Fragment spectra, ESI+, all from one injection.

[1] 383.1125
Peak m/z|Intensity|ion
235.097|100|C13H15O4+
149.024|97|C8H5O3+
297.040|33|C16H9O6+ (C5H10O lost)
383.113|21|C21H19O7+ (precursor)
269.045|7|C15H9O5+
236.100|5|
What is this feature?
Ion formula probably C21H19O7+. RT 835 s.

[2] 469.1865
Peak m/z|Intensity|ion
402.127|100|
401.124|74|C21H21O8+ (C5H8 lost)
149.024|72|C8H5O3+
217.086|56|C13H13O3+
384.117|45|
235.097|41|C13H15O4+
469.186|36|C26H29O8+ (precursor)
383.113|33|C21H19O7+ (C5H10O lost)
218.090|32|
236.100|24|
150.027|20|
297.041|9|C16H9O6+
298.044|8|
199.076|5|C13H11O2+
Identity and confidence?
Ion formula probably C26H29O8+. This scan alone may not settle the call. RT 803 s.

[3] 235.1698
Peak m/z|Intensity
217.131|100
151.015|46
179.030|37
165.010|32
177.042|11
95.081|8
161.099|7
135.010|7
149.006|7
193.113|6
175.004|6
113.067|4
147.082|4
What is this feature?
Ion formula C15H23O2+; adduct and structure open. This scan alone may not settle the call. Some main peaks are unassigned, so the spectrum may be mixed. RT 883 s.

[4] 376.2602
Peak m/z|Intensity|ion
376.260|100|C21H34N3O3+ (precursor)
302.186|7|C17H24N3O2+ (C4H10O lost)
293.186|6|C16H25N2O3+ (C5H9N lost)
292.203|3|C16H26N3O2+ (C5H8O lost)
358.249|2|C21H32N3O2+ (H2O lost)
209.128|2|C11H17N2O2+
128.953|1|
Which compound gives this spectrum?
[M+H]+ of C21H33N3O3; a weak lead is CC(C)(C)C(=O)Nc1cc(NC(=O)C(C)(C)C)cc(NC(=O)C(C)(C)C)c1 or something close to it. RT 816 s.
Ranked candidates for C21H33N3O3 [M+H]+: CC(C)(C)C(=O)Nc1cc(NC(=O)C(C)(C)C)cc(NC(=O)C(C)(C)C)c1, p=0.44; something else, p=0.56

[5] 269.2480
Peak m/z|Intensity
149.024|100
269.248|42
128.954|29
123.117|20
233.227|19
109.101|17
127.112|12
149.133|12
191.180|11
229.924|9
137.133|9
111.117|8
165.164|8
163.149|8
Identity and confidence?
Ion formula probably C17H33O2+. RT 845 s.

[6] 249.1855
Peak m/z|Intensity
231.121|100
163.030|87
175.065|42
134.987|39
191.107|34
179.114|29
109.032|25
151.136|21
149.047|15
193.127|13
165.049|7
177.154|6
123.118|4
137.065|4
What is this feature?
Ion formula C16H25O2+; adduct and structure open. This scan alone may not settle the call. Some main peaks are unassigned, so the spectrum may be mixed. RT 898 s.

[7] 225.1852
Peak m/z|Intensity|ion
225.186|100|C14H25O2+ (precursor)
105.034|15|
166.958|13|
127.076|12|C7H11O2+ (C7H14 lost)
123.117|11|C9H15+
179.180|8|C13H23+ (CH2O2 lost)
109.101|7|C8H13+
141.091|5|C8H13O2+ (C6H12 lost)
123.081|4|C8H11O+
95.086|4|C7H11+
137.133|4|C10H17+ (C4H8O2 lost)
97.101|3|C7H13+
207.175|2|C14H23O+ (H2O lost)
109.065|2|C7H9O+
Annotation?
C14H25O2+; most likely C14H24O2 as [M+H]+. No structure assigned. RT 744 s.

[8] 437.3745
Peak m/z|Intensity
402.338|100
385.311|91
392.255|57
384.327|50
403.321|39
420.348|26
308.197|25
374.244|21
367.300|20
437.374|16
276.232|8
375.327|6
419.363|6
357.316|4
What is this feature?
Precursor loses NH3 to 420.348, H2O + NH3 to 402.338. RT 804 s.

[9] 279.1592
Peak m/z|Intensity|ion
149.024|100|C8H5O3+
261.222|16|
121.101|13|C9H13+
137.096|12|C9H13O+
109.101|10|C8H13+
243.211|10|
135.117|9|C10H15+
123.117|9|C9H15+
147.116|8|C11H15+
221.191|8|
179.107|8|C11H15O2+
191.143|8|C13H19O+ (C3H4O3 lost)
151.149|7|C11H19+
151.112|7|C10H15O+
Which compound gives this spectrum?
C16H23O4+; most likely C16H22O4 as [M+H]+. No structure assigned. Class: Benzene and substituted derivatives. RT 829 s.
Ranked candidates for C16H22O4 [M+H]+: Dibutyl phthalate, CCCCOC(=O)c1ccccc1C(=O)OCCCC, p=0.28; Diisobutyl phthalate, CC(C)COC(=O)c1ccccc1C(=O)OCC(C)C, p=0.15; Octyl hydrogen phthalate, CCCCCCCCOC(=O)c1ccccc1C(=O)O, p=0.07; MEHP, CCCCC(CC)COC(=O)c1ccccc1C(=O)O, p=0.05; Di-tert-butyl phthalate, CC(C)(C)OC(=O)c1ccccc1C(=O)OC(C)(C)C, p=0.04; something else, p=0.41

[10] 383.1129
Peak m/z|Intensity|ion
149.024|100|C8H5O3+
297.040|20|C16H9O6+ (C5H10O lost)
217.087|8|C13H13O3+
235.098|7|
163.113|6|
Which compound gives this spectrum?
Ion formula probably C21H19O7+. RT 755 s.

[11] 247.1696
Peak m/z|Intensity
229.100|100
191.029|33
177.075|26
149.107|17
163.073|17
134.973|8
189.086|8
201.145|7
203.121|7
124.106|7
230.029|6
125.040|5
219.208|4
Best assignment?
Ion formula C16H23O2+; adduct and structure open. This scan alone may not settle the call. Some main peaks are unassigned, so the spectrum may be mixed. RT 874 s.

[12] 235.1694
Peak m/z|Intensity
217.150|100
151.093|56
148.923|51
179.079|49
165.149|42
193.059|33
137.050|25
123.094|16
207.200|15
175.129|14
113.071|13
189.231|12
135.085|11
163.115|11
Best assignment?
Ion formula C15H23O2+; adduct and structure open. This scan alone may not settle the call. Some main peaks are unassigned, so the spectrum may be mixed. RT 828 s.

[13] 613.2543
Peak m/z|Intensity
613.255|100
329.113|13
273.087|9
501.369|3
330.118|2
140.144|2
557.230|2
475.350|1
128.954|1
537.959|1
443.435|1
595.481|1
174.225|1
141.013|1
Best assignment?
By mass alone: 140.144 C9H18N+. Formula candidates: C35H37N2O8+ (score 0.10, explains 55%). RT 780 s.

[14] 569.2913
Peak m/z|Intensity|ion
135.081|100|C9H11O+
285.149|23|C18H21O3+
325.180|23|C21H25O3+
173.096|12|C12H13O+
133.065|9|C9H9O+
107.049|6|C7H7O+
What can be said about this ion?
[M+H]+ of C36H40O6; a weak lead is CC(C)(c1ccc(O)cc1)c1ccc(OCC(O)COc2ccc(C(C)(C)c3ccc(OCC4CO4)cc3)cc2)cc1 or something close to it. Class: Benzene and substituted derivatives. RT 753 s.
Ranked candidates for C36H40O6 [M+H]+: CC1(C)c2ccc(cc2)OCC(O)COc2ccc(cc2)C(C)(C)c2ccc(cc2)OCC(O)COc2ccc1cc2, p=0.30; CC(C)(c1ccc(O)cc1)c1ccc(OCC(O)COc2ccc(C(C)(C)c3ccc(OCC4CO4)cc3)cc2)cc1, p=0.25; something else, p=0.45

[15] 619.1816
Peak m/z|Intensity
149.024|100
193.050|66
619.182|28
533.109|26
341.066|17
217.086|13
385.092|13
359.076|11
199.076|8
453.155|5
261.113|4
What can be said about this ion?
Formula candidates: C33H31O12+ (score 0.67, explains 82%). If right, neutral C33H30O12, [M+H]+. If C33H31O12+: fragments: 533.109 C28H21O11+, 453.155 C25H25O8+, 385.092 C20H17O8+, 359.076 C18H15O8+, 341.066 C18H13O7+, 261.113 C15H17O4+, 217.086 C13H13O3+, 199.076 C13H11O2+, 193.050 C10H9O4+, 149.024 C8H5O3+. RT 787 s.

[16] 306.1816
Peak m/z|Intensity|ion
306.182|100|C16H24N3O3+ (precursor)
222.124|35|C11H16N3O2+ (C5H8O lost)
223.108|12|C11H15N2O3+ (C5H9N lost)
213.241|6|
91.054|5|C7H7+
212.238|3|
92.057|3|
139.051|2|C6H7N2O2+
Best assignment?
Ion formula probably C16H24N3O3+. This scan alone may not settle the call. RT 798 s.

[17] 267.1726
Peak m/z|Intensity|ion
98.984|100|H4O4P+
224.979|13|
155.047|6|C4H12O4P+
What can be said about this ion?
[M+H]+ of C12H27O4P, probably Tributyl phosphate, CCCCOP(=O)(OCCCC)OCCCC. Class: Organic phosphoric acids and derivatives. RT 807 s.
Ranked candidates for C12H27O4P [M+H]+: Tributyl phosphate, CCCCOP(=O)(OCCCC)OCCCC, p=0.87; something else, p=0.13

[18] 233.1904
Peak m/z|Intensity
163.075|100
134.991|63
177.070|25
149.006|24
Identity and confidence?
Ion formula C16H25O+; adduct and structure open. This scan alone may not settle the call. Some main peaks are unassigned, so the spectrum may be mixed. RT 863 s.

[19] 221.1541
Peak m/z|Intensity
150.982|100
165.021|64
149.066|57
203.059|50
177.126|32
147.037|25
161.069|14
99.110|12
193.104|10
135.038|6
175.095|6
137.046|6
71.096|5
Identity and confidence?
Ion formula C14H21O2+; adduct and structure open. This scan alone may not settle the call. Some main peaks are unassigned, so the spectrum may be mixed. RT 768 s.

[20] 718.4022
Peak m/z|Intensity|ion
183.102|100|C10H15O3+
201.112|83|C10H17O4+
187.097|81|C9H15O4+
111.044|81|C6H7O2+
101.060|76|C5H9O2+
115.075|74|C6H11O2+
129.055|73|C6H9O3+
241.144|53|C13H21O4+
255.160|42|C14H23O4+
301.165|36|C15H25O6+
169.086|14|C9H13O3+
184.074|12|C9H12O4+•
147.066|11|C6H11O4+
387.202|10|C19H31O8+
What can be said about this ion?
Ion formula probably C35H60NO14+. RT 781 s.
Ranked candidates for C35H56O14 [M+NH4]+: O=C1CCCCOC(=O)CCCCC(=O)OCCCCOC(=O)CCCCC(=O)OCCCCOC(=O)CCCCC(=O)OCCCCO1 (in silico), p=0.09; CCC1CC(=O)OC(CC)CC(=O)OC(CC)CC(=O)OC(CC)CC(=O)OC(CC)CC(=O)OC(CC)CC(=O)OC(CC)CC(=O)O1, p=0.05; something else, p=0.86

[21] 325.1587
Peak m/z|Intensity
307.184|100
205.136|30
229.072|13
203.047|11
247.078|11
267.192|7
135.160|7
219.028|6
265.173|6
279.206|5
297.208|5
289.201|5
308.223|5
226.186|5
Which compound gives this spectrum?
Ion formula C24H21O+; adduct and structure open. This scan alone may not settle the call. Some main peaks are unassigned, so the spectrum may be mixed. RT 792 s.

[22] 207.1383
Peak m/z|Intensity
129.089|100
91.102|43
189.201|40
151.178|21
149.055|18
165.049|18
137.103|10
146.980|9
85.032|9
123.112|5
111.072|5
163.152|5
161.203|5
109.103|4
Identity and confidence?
Ion formula C13H19O2+; adduct and structure open. This scan alone may not settle the call. Some main peaks are unassigned, so the spectrum may be mixed. RT 876 s.

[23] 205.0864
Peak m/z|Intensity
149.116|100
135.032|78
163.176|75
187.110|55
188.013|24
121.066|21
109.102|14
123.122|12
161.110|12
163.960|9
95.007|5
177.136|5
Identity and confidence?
Ion formula C12H13O3+; adduct and structure open. This scan alone may not settle the call. Some main peaks are unassigned, so the spectrum may be mixed. RT 819 s.

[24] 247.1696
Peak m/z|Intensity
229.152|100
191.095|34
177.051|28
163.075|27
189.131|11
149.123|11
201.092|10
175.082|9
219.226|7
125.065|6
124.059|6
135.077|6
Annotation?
Ion formula C16H23O2+; adduct and structure open. This scan alone may not settle the call. Some main peaks are unassigned, so the spectrum may be mixed. RT 786 s.

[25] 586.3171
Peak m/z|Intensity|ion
419.237|100|C31H31O+
475.300|85|C35H39O+
569.316|67|C36H43NO5+•
134.983|24|
551.303|23|C36H41NO4+•
327.205|15|C17H29NO5+•
265.079|14|
191.041|13|
158.987|7|
457.285|7|
433.320|6|
325.239|5|C19H33O4+
539.381|4|
Identity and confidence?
Ion formula C36H44NO6+; adduct and structure open. Class: Benzene and substituted derivatives. This scan alone may not settle the call. RT 812 s.

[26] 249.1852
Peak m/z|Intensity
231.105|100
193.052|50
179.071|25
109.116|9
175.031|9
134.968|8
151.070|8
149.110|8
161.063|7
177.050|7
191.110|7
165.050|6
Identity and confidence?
Ion formula C16H25O2+; adduct and structure open. This scan alone may not settle the call. Some main peaks are unassigned, so the spectrum may be mixed. RT 833 s.

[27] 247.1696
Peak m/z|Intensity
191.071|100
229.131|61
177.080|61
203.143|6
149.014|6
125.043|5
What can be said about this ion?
Ion formula C16H23O2+; adduct and structure open. This scan alone may not settle the call. Some main peaks are unassigned, so the spectrum may be mixed. RT 728 s.

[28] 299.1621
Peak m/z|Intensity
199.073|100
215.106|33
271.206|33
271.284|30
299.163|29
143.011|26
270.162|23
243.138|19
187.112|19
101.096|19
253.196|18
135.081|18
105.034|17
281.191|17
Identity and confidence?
Ion formula C12H28O6P+; adduct and structure open. This scan alone may not settle the call. RT 852 s.

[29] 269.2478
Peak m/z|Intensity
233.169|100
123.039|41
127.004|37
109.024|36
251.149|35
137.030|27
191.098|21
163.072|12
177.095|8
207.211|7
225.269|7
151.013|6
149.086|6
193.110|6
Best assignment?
Ion formula C17H33O2+; adduct and structure open. This scan alone may not settle the call. Some main peaks are unassigned, so the spectrum may be mixed. RT 777 s.

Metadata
Organism or sample type: Homo sapiens
Instrument: LTQ Orbitrap Velos
Preparation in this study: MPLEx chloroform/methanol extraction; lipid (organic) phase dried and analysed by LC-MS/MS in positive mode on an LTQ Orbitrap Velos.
Treatment: icMERS-CoV infection
Time: 0 hours
Method: lipidomics, positive mode
Material: Calu-3 2B4 cells
Title: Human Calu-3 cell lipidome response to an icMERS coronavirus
